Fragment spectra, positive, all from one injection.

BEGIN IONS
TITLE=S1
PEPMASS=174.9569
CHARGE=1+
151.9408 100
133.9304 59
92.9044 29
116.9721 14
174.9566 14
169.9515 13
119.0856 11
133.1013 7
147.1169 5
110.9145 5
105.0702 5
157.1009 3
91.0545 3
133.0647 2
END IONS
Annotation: Likely inorganic or metal-containing ion. (p = 0.80). RT 9.3 min.

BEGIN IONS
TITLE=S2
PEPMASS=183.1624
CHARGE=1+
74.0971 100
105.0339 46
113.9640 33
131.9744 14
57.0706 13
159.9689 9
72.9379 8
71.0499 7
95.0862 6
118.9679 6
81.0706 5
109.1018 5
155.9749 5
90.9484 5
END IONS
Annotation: Low-mass fragments fit 74.0971 C4H12N+. Formula: undetermined. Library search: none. RT 9.1 min.

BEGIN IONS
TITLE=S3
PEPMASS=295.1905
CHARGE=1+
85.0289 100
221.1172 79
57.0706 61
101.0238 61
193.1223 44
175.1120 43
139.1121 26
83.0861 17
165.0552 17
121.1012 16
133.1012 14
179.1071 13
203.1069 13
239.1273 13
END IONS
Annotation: C17H27O4+; most likely C17H26O4 as [M+H]+. No structure assigned. (p = 0.88). RT 9.1 min.
Peak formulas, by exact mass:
  57.0706 C4H9+
  83.0861 C6H11+
  85.0289 C4H5O2+
  101.0238 C4H5O3+ (loss of C13H22O)
  121.1012 C9H13+ (loss of C8H14O4)
  133.1012 C10H13+ (loss of C7H14O4)
  139.1121 C9H15O+ (loss of C8H12O3)
  165.0552 C9H9O3+ (loss of C8H18O)
  175.1120 C12H15O+ (loss of C5H12O3)
  179.1071 C11H15O2+ (loss of C6H12O2)
  193.1223 C12H17O2+ (loss of C5H10O2)
  221.1172 C13H17O3+ (loss of C4H10O)

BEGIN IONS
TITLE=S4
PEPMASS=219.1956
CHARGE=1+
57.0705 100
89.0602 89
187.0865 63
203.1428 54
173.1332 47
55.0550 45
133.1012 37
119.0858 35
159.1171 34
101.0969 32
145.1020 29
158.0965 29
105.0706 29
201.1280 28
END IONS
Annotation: Composition C12H27O3+; not identified further. RT 9.4 min.

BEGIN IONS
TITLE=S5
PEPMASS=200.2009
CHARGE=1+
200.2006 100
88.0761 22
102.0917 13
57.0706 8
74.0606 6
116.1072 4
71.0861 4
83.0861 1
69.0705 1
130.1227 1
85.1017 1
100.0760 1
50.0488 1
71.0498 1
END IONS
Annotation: Likely Dodecanamide, CCCCCCCCCCCC(N)=O or a close isomer (C12H25NO, [M+H]+). Likely class: Fatty Acyls. (p = 0.76). RT 9.7 min.
Peak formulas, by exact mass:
  57.0706 C4H9+ (loss of C8H17NO)
  69.0705 C5H9+ (loss of C7H17NO)
  71.0861 C5H11+ (loss of C7H15NO)
  74.0606 C3H8NO+ (loss of C9H18)
  83.0861 C6H11+ (loss of C6H15NO)
  85.1017 C6H13+ (loss of C6H13NO)
  88.0761 C4H10NO+ (loss of C8H16)
  100.0760 C5H10NO+ (loss of C7H16)
  102.0917 C5H12NO+ (loss of C7H14)
  116.1072 C6H14NO+ (loss of C6H12)
  130.1227 C7H16NO+ (loss of C5H10)
  200.2006 C12H26NO+ precursor
Ranked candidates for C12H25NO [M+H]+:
  0.76 Dodecanamide, CCCCCCCCCCCC(N)=O
  0.24 other

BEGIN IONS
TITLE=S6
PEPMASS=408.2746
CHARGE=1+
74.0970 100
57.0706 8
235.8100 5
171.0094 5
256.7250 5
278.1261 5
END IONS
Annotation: Best ion formula, uncertain: C23H38NO5+. A better scan would help confirm this. (p = 0.81). RT 9.5 min.
Peak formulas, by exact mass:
  57.0706 C4H9+
  74.0970 C4H12N+

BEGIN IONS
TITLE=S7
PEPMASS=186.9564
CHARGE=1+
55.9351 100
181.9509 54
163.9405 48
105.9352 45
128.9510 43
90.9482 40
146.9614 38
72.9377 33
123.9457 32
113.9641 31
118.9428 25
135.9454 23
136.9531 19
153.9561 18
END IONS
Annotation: Likely inorganic or metal-containing ion. (p = 0.80). RT 9.1 min.

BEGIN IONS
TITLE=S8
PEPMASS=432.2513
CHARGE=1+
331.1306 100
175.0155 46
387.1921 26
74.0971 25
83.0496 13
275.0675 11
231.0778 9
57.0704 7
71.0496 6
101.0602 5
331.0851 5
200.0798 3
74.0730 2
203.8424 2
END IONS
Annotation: Low-mass fragments fit 101.0602 C5H9O2+, 83.0496 C5H7O+, 74.0971 C4H12N+, 71.0496 C4H7O+, 57.0704 C4H9+. Formula: undetermined. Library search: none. RT 9.1 min.

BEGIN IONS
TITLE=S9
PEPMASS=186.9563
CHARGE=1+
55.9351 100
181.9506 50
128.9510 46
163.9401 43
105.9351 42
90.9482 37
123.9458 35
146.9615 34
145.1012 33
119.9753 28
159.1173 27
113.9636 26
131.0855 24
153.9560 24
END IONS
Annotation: Likely inorganic or metal-containing ion. (p = 0.80). RT 9.5 min.

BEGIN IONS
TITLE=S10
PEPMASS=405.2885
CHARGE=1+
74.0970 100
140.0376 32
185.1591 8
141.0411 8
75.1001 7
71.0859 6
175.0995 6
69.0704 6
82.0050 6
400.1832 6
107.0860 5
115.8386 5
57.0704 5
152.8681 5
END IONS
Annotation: Low-mass fragments fit 107.0860 C8H11+, 74.0970 C4H12N+, 71.0859 C5H11+, 69.0704 C5H9+, 57.0704 C4H9+. Formula: undetermined. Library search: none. RT 9.4 min.

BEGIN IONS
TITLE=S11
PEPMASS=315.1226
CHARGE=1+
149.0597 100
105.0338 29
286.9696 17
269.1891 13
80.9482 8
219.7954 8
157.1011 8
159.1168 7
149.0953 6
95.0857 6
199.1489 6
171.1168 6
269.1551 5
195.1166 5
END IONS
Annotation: Tentatively Diethylene glycol dibenzoate, O=C(OCCOCCOC(=O)c1ccccc1)c1ccccc1 or a related isomer (C18H18O5, [M+H]+). (p = 0.64). RT 9.6 min.
Peak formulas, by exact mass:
  95.0857 C7H11+
  105.0338 C7H5O+
  149.0597 C9H9O2+ (loss of C9H10O3)
  157.1011 C12H13+ (loss of C6H6O5)
  159.1168 C12H15+ (loss of C6H4O5)
  171.1168 C13H15+ (loss of C5H4O5)
  195.1166 C15H15+ (loss of C3H4O5)
  199.1489 C15H19+ (loss of C3O5)
Ranked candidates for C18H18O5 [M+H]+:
  0.43 Diethylene glycol dibenzoate, O=C(OCCOCCOC(=O)c1ccccc1)c1ccccc1
  0.57 other

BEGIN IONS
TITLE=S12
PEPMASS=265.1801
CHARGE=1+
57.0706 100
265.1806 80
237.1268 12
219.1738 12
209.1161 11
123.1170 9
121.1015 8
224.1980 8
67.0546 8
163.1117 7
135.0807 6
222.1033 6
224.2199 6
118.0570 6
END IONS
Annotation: C16H25O3+; most likely C16H24O3 as [M+H]+. No structure assigned. (p = 0.88). RT 9.3 min.
Peak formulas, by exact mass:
  57.0706 C4H9+
  67.0546 C5H7+ (loss of C11H18O3)
  121.1015 C9H13+ (loss of C7H12O3)
  123.1170 C9H15+ (loss of C7H10O3)
  135.0807 C9H11O+ (loss of C7H14O2)
  163.1117 C11H15O+ (loss of C5H10O2)
  265.1806 C16H25O3+ precursor
Ranked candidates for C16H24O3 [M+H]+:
  0.13 2-(3,5-ditert-butyl-4-hydroxyphenyl)acetic acid, CC(C)(C)c1cc(CC(=O)O)cc(C(C)(C)C)c1O
  0.03 1-(3,5-ditert-butyl-4-hydroxyphenyl)-2-hydroxyethanone, CC(C)(C)c1cc(C(=O)CO)cc(C(C)(C)C)c1O (in silico)
  0.84 other

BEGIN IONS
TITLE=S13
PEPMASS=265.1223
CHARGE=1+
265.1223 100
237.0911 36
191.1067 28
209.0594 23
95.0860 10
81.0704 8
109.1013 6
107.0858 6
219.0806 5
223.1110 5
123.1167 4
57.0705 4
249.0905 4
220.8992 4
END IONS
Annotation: C18H17O2+; most likely C18H16O2 as [M+H]+. No structure assigned. (p = 0.80). RT 9.5 min.
Peak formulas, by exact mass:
  57.0705 C4H9+
  81.0704 C6H9+ (loss of C12H8O2)
  95.0860 C7H11+ (loss of C11H6O2)
  107.0858 C8H11+ (loss of C10H6O2)
  209.0594 C14H9O2+ (loss of C4H8)
  219.0806 C16H11O+ (loss of C2H6O)
  237.0911 C16H13O2+ (loss of C2H4)
  265.1223 C18H17O2+ precursor
Ranked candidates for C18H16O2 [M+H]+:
  0.12 1,2-diethylanthracene-9,10-dione, CCc1ccc2c(c1CC)C(=O)c1ccccc1C2=O
  0.04 1,3-diethylanthracene-9,10-dione, CCc1cc(CC)c2c(c1)C(=O)c1ccccc1C2=O
  0.04 2,3-diethylanthracene-9,10-dione, CCc1cc2c(cc1CC)C(=O)c1ccccc1C2=O
  0.80 other

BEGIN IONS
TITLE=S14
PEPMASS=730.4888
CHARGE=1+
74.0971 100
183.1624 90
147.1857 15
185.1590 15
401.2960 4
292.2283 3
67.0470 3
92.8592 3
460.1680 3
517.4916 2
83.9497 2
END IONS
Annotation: Low-mass fragments fit 74.0971 C4H12N+. Candidate ion formulas, none certain: C42H68NO9+ (54% of fragment height). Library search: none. RT 9.5 min.

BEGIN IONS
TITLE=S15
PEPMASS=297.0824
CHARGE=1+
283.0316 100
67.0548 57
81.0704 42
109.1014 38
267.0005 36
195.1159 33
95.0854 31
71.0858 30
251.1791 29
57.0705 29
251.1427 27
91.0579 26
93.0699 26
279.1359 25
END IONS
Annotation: Low-mass fragments fit 95.0854 C7H11+, 93.0699 C7H9+, 81.0704 C6H9+, 71.0858 C5H11+, 67.0548 C5H7+, 57.0705 C4H9+. Formula: undetermined. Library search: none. RT 9.5 min.

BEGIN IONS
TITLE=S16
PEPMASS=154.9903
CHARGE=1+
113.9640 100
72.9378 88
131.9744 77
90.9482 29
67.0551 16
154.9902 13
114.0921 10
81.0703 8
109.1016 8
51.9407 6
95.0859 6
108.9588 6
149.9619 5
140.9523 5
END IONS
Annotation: Likely inorganic or metal-containing ion. (p = 0.80). RT 9.2 min.

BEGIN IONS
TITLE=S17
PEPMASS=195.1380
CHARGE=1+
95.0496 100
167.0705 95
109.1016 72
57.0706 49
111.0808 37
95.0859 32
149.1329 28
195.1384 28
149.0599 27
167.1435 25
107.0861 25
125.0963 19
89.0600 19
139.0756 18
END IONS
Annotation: C12H19O2+; most likely C12H18O2 as [M+H]+. No structure assigned. (p = 0.83). RT 9.4 min.
Peak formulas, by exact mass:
  57.0706 C4H9+ (loss of C8H10O2)
  95.0496 C6H7O+ (loss of C6H12O)
  95.0859 C7H11+ (loss of C5H8O2)
  107.0861 C8H11+ (loss of C4H8O2)
  109.1016 C8H13+ (loss of C4H6O2)
  111.0808 C7H11O+ (loss of C5H8O)
  125.0963 C8H13O+ (loss of C4H6O)
  139.0756 C8H11O2+ (loss of C4H8)
  149.1329 C11H17+ (loss of CH2O2)
  167.1435 C11H19O+ (loss of CO)
  195.1384 C12H19O2+ precursor

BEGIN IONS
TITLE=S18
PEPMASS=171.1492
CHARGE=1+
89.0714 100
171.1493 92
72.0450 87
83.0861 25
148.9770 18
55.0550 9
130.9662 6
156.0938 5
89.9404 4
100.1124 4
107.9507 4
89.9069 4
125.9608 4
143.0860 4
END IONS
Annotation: C9H19N2O+; most likely C9H18N2O as [M+H]+. No structure assigned. (p = 0.88). RT 9.6 min.
Peak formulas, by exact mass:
  55.0550 C4H7+ (loss of C5H12N2O)
  72.0450 C3H6NO+ (loss of C6H13N)
  83.0861 C6H11+ (loss of C3H8N2O)
  89.0714 C3H9N2O+ (loss of C6H10)
  171.1493 C9H19N2O+ precursor
Ranked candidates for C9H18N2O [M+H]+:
  0.14 3-Cyclohexyl-1,1-dimethylurea, CN(C)C(=O)NC1CCCCC1
  0.86 other

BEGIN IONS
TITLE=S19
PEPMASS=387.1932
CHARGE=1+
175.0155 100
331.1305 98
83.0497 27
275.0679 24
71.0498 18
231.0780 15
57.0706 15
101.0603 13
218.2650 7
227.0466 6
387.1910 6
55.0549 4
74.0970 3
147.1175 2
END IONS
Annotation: Best ion formula, uncertain: C21H27N2O5+. (p = 0.75). RT 9.1 min.
Peak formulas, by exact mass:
  57.0706 C4H9+
  71.0498 C4H7O+
  83.0497 C5H7O+
  101.0603 C5H9O2+
  227.0466 C12H7N2O3+ (loss of C9H20O2)
  231.0780 C12H11N2O3+ (loss of C9H16O2)
  275.0679 C13H11N2O5+ (loss of C8H16)
  331.1305 C17H19N2O5+ (loss of C4H8)
  387.1910 C21H27N2O5+ precursor

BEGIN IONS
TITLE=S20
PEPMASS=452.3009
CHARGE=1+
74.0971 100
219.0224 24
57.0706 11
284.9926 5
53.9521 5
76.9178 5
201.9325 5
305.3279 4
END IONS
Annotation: Best ion formula, uncertain: C25H42NO6+. (p = 0.51). RT 9.1 min.
Peak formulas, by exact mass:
  57.0706 C4H9+
  74.0971 C4H12N+

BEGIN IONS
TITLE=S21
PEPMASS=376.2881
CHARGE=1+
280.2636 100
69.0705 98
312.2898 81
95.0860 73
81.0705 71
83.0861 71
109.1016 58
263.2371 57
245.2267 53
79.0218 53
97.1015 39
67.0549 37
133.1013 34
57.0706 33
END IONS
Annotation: Candidate ion formulas, none certain: C20H42NO3S+ (92% of fragment height). The first would be C20H41NO3S as [M+H]+. Under C20H42NO3S+: main product ions: 312.2898 C19H38NO2+, 280.2636 C18H34NO+, 263.2371 C18H31O+, 245.2267 C18H29+, 133.1013 C10H13+, 109.1016 C8H13+, 97.1015 C7H13+, 95.0860 C7H11+, 83.0861 C6H11+, 81.0705 C6H9+, 79.0218 C2H7OS+, 69.0705 C5H9+, 67.0549 C5H7+, 57.0706 C4H9+. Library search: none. RT 9.4 min.

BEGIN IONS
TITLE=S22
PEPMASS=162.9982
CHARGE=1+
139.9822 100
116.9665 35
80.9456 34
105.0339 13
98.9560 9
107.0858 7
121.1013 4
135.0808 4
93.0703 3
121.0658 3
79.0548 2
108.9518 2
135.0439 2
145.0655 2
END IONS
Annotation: Likely inorganic or metal-containing ion. A better scan would help confirm this. (p = 0.78). RT 9.1 min.

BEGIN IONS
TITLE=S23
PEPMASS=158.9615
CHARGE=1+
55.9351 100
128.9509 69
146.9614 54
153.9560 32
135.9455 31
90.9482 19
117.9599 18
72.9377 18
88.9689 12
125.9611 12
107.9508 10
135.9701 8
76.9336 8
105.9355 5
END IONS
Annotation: Likely inorganic or metal-containing ion. (p = 0.80). RT 9.3 min.

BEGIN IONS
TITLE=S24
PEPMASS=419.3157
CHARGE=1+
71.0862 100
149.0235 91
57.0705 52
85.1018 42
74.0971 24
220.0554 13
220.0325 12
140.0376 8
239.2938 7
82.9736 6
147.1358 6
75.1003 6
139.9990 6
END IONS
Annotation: C26H43O4+; most likely C26H42O4 as [M+H]+. No structure assigned. Likely class: Benzene and substituted derivatives. (p = 0.95). RT 9.1 min.
Peak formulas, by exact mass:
  57.0705 C4H9+
  71.0862 C5H11+
  85.1018 C6H13+
  149.0235 C8H5O3+
Ranked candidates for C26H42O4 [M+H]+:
  0.30 Diisononyl phthalate, CC(C)CCCCCCOC(=O)c1ccccc1C(=O)OCCCCCCC(C)C
  0.05 Bis(3,5,5-trimethylhexyl) phthalate, CC(CCOC(=O)c1ccccc1C(=O)OCCC(C)CC(C)(C)C)CC(C)(C)C
  0.03 bis(2,4-dimethylheptyl) benzene-1,2-dicarboxylate, CCCC(C)CC(C)COC(=O)c1ccccc1C(=O)OCC(C)CC(C)CCC
  0.62 other

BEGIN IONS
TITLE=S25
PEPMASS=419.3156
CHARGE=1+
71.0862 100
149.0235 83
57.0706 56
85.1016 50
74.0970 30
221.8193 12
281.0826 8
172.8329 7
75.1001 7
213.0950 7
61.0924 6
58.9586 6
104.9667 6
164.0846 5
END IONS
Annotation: C26H43O4+; most likely C26H42O4 as [M+H]+. No structure assigned. Likely class: Benzene and substituted derivatives. (p = 0.95). RT 9.6 min.
Peak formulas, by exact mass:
  57.0706 C4H9+
  71.0862 C5H11+
  85.1016 C6H13+
  149.0235 C8H5O3+
Ranked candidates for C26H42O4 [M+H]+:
  0.30 Diisononyl phthalate, CC(C)CCCCCCOC(=O)c1ccccc1C(=O)OCCCCCCC(C)C
  0.05 Bis(3,5,5-trimethylhexyl) phthalate, CC(CCOC(=O)c1ccccc1C(=O)OCCC(C)CC(C)(C)C)CC(C)(C)C
  0.03 bis(2,4-dimethylheptyl) benzene-1,2-dicarboxylate, CCCC(C)CC(C)COC(=O)c1ccccc1C(=O)OCC(C)CC(C)CCC
  0.62 other

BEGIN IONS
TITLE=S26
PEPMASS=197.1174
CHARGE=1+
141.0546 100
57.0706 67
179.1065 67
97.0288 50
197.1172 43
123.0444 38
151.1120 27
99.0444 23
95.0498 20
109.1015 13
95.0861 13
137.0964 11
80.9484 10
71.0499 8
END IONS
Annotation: C11H17O3+; most likely C11H16O3 as [M+H]+. No structure assigned. (p = 0.80). RT 9.5 min.
Peak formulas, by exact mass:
  57.0706 C4H9+ (loss of C7H8O3)
  71.0499 C4H7O+ (loss of C7H10O2)
  95.0498 C6H7O+ (loss of C5H10O2)
  95.0861 C7H11+ (loss of C4H6O3)
  97.0288 C5H5O2+ (loss of C6H12O)
  99.0444 C5H7O2+ (loss of C6H10O)
  109.1015 C8H13+ (loss of C3H4O3)
  123.0444 C7H7O2+ (loss of C4H10O)
  137.0964 C9H13O+ (loss of C2H4O2)
  141.0546 C7H9O3+ (loss of C4H8)
  151.1120 C10H15O+ (loss of CH2O2)
  179.1065 C11H15O2+ (loss of H2O)
  197.1172 C11H17O3+ precursor

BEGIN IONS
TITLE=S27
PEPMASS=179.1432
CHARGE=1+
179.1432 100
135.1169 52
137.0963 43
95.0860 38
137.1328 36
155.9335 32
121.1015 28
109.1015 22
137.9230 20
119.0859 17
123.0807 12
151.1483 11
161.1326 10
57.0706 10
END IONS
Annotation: C12H19O+; most likely C12H18O as [M+H]+. No structure assigned. (p = 0.74). RT 9.2 min.
Peak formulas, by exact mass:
  57.0706 C4H9+ (loss of C8H10O)
  95.0860 C7H11+ (loss of C5H8O)
  109.1015 C8H13+ (loss of C4H6O)
  119.0859 C9H11+ (loss of C3H8O)
  121.1015 C9H13+ (loss of C3H6O)
  123.0807 C8H11O+ (loss of C4H8)
  135.1169 C10H15+ (loss of C2H4O)
  137.0963 C9H13O+ (loss of C3H6)
  137.1328 C10H17+ (loss of C2H2O)
  151.1483 C11H19+ (loss of CO)
  161.1326 C12H17+ (loss of H2O)
  179.1432 C12H19O+ precursor

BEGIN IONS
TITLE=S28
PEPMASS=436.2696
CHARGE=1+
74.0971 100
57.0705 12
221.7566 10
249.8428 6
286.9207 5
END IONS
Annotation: Best ion formula, uncertain: C24H38NO6+. (p = 0.51). RT 9.1 min.
Peak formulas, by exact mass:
  57.0705 C4H9+
  74.0971 C4H12N+

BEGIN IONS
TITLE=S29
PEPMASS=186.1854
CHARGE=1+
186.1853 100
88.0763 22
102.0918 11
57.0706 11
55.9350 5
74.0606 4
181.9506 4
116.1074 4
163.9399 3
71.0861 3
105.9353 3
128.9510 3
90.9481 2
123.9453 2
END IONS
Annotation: Likely undecanamide, CCCCCCCCCCC(N)=O or a close isomer (C11H23NO, [M+H]+). Likely class: Fatty Acyls. (p = 0.71). RT 9.2 min.
Peak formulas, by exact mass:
  57.0706 C4H9+ (loss of C7H15NO)
  71.0861 C5H11+ (loss of C6H13NO)
  74.0606 C3H8NO+ (loss of C8H16)
  88.0763 C4H10NO+ (loss of C7H14)
  102.0918 C5H12NO+ (loss of C6H12)
  116.1074 C6H14NO+ (loss of C5H10)
  186.1853 C11H24NO+ precursor
Ranked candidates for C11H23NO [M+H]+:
  0.71 undecanamide, CCCCCCCCCCC(N)=O
  0.29 other

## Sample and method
Source given for the study: environmental samples
Mass spectrometer: Q Exactive HF
Preparation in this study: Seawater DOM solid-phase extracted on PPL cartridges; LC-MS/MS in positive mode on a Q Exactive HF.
Sample: material: seawater dissolved organic matter; setting: incubation experiment E3; method: LC-MS/MS positive mode, Q Exactive HF; extract: PPL solid-phase extraction
Title: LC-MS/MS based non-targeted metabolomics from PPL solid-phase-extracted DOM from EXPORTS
